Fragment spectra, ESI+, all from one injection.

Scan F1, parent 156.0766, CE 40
58.065/32.7 = C3H8N+ (C3H2N2O2 lost)
70.065/7.5 = C4H8N+ (C2H2N2O2 lost)
72.081/18.6 = C4H10N+ (C2N2O2 lost)
81.045/12.8 = C4H5N2+ (C2H5NO2 lost)
84.081/9.9 = C5H10N+ (CN2O2 lost)
85.076/24.2 = C4H9N2+ (C2HNO2 lost)
86.096/12.6
110.071/40.7 = C5H8N3+ (CH2O2 lost)
110.096/15.3
115.087/7.0
138.055/28.7
138.066/100.0 = C6H8N3O+ (H2O lost)
156.077/53.2 = C6H10N3O2+ precursor
Likely formula C6H9N3O2 ([M+H]+, ion C6H10N3O2+). Confidence 0.88. The spectrum may be mixed. RT 19.6 min.

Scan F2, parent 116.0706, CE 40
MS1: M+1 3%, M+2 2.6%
58.065/4.4 = C3H8N+ (C2H2O2 lost)
70.065/100.0 = C4H8N+ (CH2O2 lost)
72.081/2.0
83.078/1.7
108.852/2.0
116.071/29.0 = C5H10NO2+ precursor
Likely formula C5H9NO2 ([M+H]+, ion C5H10NO2+). Confidence 0.76. RT 23.8 min.
Structure candidates for C5H9NO2 [M+H]+, most likely first: 0.36 Proline, O=C(O)C1CCCN1; 0.64 something else

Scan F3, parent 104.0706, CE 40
58.065/18.1 = C3H8N+ (CH2O2 lost)
60.081/100.0 = C3H10N+ (CO2 lost)
Likely formula C4H9NO2 ([M+H]+, ion C4H10NO2+). Class: Carboxylic acids and derivatives. Confidence 0.86. The spectrum may be mixed. RT 9.7 min.
Structure candidates, most likely first: 0.13 2-aminobutyric acid, CCC(N)C(=O)O as [M+H]+; 0.07 N-Ethylglycine, CCNCC(=O)O as [M+H]+; 0.05 carboxy(trimethyl)azanium, C[N+](C)(C)C(=O)O as [M]+; 0.04 Dimethylglycine, CN(C)CC(=O)O as [M+H]+; 0.03 N-Methyl-alanine, CNC(C)C(=O)O as [M+H]+; 0.68 something else

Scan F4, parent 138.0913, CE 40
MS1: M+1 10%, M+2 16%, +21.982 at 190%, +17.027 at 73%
57.995/2.7
93.070/10.8 = C7H9+ (CH3NO lost)
94.930/5.0
95.061/3.6
111.092/5.1
121.040/13.2
121.065/100.0 = C8H9O+ (NH3 lost)
121.076/19.4
138.091/33.4 = C8H12NO+ precursor
Ion formula probably C8H12NO+. This spectrum alone may not be enough to confirm it. Confidence 0.84. RT 22.7 min.

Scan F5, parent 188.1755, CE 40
57.070/31.0 = C4H9+ (C5H13N3O lost)
58.065/71.2 = C3H8N+ (C6H14N2O lost)
69.893/7.5
71.086/34.9 = C5H11+ (C4H11N3O lost)
72.081/100.0 = C4H10N+ (C5H12N2O lost)
75.015/9.6
76.076/52.4 = C3H10NO+ (C6H12N2 lost)
84.081/9.6 = C5H10N+ (C4H12N2O lost)
86.097/40.9 = C5H12N+ (C4H10N2O lost)
100.076/62.6 = C5H10NO+ (C4H12N2 lost)
114.091/12.1 = C6H12NO+ (C3H10N2 lost)
142.124/9.3
171.150/27.0 = C9H19N2O+ (NH3 lost)
188.177/11.1 = C9H22N3O+ precursor
[M+H]+ of C9H21N3O; probably N1-Acetylspermidine, CC(=O)NCCCNCCCCN or a near isomer. Confidence 0.73. The spectrum may be mixed. RT 24.3 min.
Structure candidates for C9H21N3O [M+H]+, most likely first: 0.48 N1-Acetylspermidine, CC(=O)NCCCNCCCCN; 0.03 N8-Acetylspermidine, CC(=O)NCCCCNCCCN; 0.49 something else

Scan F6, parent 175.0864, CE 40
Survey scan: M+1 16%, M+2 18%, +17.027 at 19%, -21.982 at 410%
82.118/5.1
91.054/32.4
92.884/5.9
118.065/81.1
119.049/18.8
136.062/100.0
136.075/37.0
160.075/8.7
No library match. No confident formula. Low-mass fragments fit 136.062 C5H6N5+, 118.065 C8H8N+, 91.054 C7H7+. RT 25.2 min.

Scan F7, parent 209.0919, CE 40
70.065/100.0 = C4H8N+ (C6H5NO3 lost)
82.052/21.0
84.044/62.1 = C4H6NO+ (C6H7NO2 lost)
84.081/22.3 = C5H10N+ (C5H3NO3 lost)
110.071/63.9
136.087/46.3
145.956/21.4
181.097/67.0 = C9H13N2O2+ (CO lost)
192.077/22.4
Ion formula probably C10H13N2O3+. Confidence 0.73. RT 11.9 min.
Structure candidates for C10H14N2O4 [M+H-H2O]+, most likely first: 0.06 Cyclo(Pro-Glu), O=C(O)CCC1NC(=O)C2CCCN2C1=O; 0.05 PyroGlu-Pro, O=C1CCC(C(=O)N2CCCC2C(=O)O)N1; 0.89 something else

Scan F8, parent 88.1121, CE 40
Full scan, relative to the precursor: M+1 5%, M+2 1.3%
72.044/2.0
72.081/100.0 = C4H10N+ (CH4 lost)
The ion is C5H14N+. Confidence 1.00. RT 24.7 min.
Structure candidates for C5H13N [M+H]+, most likely first: 0.10 N,N-Dimethylisopropylamine, CC(C)N(C)C; 0.05 N,N-dimethylpropan-1-amine, CCCN(C)C; 0.85 something else

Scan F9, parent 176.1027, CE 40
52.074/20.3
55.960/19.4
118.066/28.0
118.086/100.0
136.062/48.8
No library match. No confident formula. Low-mass fragments fit 118.086 C5H12NO2+. The spectrum may be mixed. RT 25.9 min.

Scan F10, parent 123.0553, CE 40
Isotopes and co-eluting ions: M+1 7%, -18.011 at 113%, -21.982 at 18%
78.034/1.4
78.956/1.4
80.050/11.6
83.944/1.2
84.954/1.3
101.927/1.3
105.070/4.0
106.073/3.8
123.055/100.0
Ion formula probably C6H7N2O+. This spectrum alone may not be enough to confirm it. RT 18.9 min.

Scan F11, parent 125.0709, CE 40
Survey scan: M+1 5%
50.972/0.9
80.049/1.1
83.060/6.5 = C4H7N2+ (C2H2O lost)
84.044/31.0 = C4H6NO+ (C2H3N lost)
84.081/2.9
106.037/1.2
107.060/28.4 = C6H7N2+ (H2O lost)
108.045/1.3 = C6H6NO+ (NH3 lost)
125.071/100.0 = C6H9N2O+ precursor
The ion is C6H9N2O+. This scan alone may not settle the call. Confidence 0.98. RT 25.5 min.

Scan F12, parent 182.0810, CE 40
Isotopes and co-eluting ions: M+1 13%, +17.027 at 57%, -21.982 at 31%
83.086/12.6 = C6H11+ (C3HNO3 lost)
88.021/7.8
91.054/8.8 = C7H7+ benzyl/tropylium
98.895/5.4
98.975/8.7
100.112/10.8
109.076/22.4
119.049/23.3 = C8H7O+ (CH5NO2 lost)
121.075/5.9
123.044/37.7 = C7H7O2+ (C2H5NO lost)
136.076/100.0 = C8H10NO+ tyrosine immonium
136.086/13.2
137.071/7.0
147.044/14.2 = C9H7O2+ (H2O + NH3 lost)
153.139/12.2
154.099/7.0
156.039/6.8
165.055/18.3 = C9H9O3+ (NH3 lost)
[M+H]+ of C9H11NO3, probably Tyrosine, NC(Cc1ccc(O)cc1)C(=O)O. Class: Carboxylic acids and derivatives. Confidence 0.87. RT 7.7 min.
Structure candidates for C9H11NO3 [M+H]+, most likely first: 0.87 Tyrosine, NC(Cc1ccc(O)cc1)C(=O)O; 0.13 something else

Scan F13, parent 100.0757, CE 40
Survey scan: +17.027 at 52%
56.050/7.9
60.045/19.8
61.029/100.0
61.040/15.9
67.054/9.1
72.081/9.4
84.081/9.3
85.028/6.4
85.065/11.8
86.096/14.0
The ion is C5H10NO+. Possibly formed in the source. Much of the strong signal is not assigned to this ion. RT 19.0 min.

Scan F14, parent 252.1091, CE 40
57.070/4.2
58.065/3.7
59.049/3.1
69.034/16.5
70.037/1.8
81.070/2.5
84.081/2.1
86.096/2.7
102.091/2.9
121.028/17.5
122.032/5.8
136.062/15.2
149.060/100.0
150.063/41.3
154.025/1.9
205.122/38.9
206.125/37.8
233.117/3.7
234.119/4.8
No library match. No confident formula. Low-mass fragments fit 136.062 C5H6N5+, 69.034 C4H5O+. The spectrum may be mixed. RT 3.8 min.

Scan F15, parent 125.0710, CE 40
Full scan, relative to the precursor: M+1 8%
55.055/5.6 = C4H7+ (C2H2N2O lost)
58.065/4.8 = C3H8N+ (C3HNO lost)
81.045/100.0 = C4H5N2+ (C2H4O lost)
82.065/25.4 = C5H8N+ (HNCO lost)
84.081/7.1
86.060/7.4 = C4H8NO+ (C2HN lost)
86.096/12.4
90.049/5.0
Likely formula C6H8N2O ([M+H]+, ion C6H9N2O+). Confidence 0.71. RT 6.9 min.

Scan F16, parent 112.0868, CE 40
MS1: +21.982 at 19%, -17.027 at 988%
51.936/7.1
56.050/7.4 = C3H6N+ (C2H4N2 lost)
70.065/27.2 = C4H8N+ (CH2N2 lost)
78.034/15.6
80.097/7.7
83.085/19.5
88.912/7.2
94.004/7.9
95.024/18.0
95.060/64.6 = C5H7N2+ (NH3 lost)
96.045/7.5
112.087/100.0 = C5H10N3+ precursor
Ion formula probably C5H10N3+. This spectrum alone may not be enough to confirm it. Confidence 0.84. RT 6.2 min.
Structure candidates for C5H9N3 [M+H]+, most likely first: 0.10 2,5-dihydropyrrole-1-carboximidamide, N=C(N)N1CC=CC1; 0.08 6-methyl-4,5-dihydropyrimidin-2-amine, CC1=NC(N)=NCC1; 0.07 Histamine, NCCc1c[nH]cn1; 0.03 5-imino-3,4-dihydro-2H-pyridin-6-amine, N=C1CCCN=C1N; 0.72 something else

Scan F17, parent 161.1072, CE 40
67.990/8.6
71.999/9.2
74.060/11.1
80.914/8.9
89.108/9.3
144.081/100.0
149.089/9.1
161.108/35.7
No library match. No confident formula. Neutral losses: NH3 to 144.081. Low-mass fragments fit 144.081 C10H10N+. The spectrum may be mixed. RT 24.6 min.

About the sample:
Sample origin: Mus musculus
MS platform: Thermo Q Exactive Orbitrap
Extract: 80% methanol
Material: T cells
Run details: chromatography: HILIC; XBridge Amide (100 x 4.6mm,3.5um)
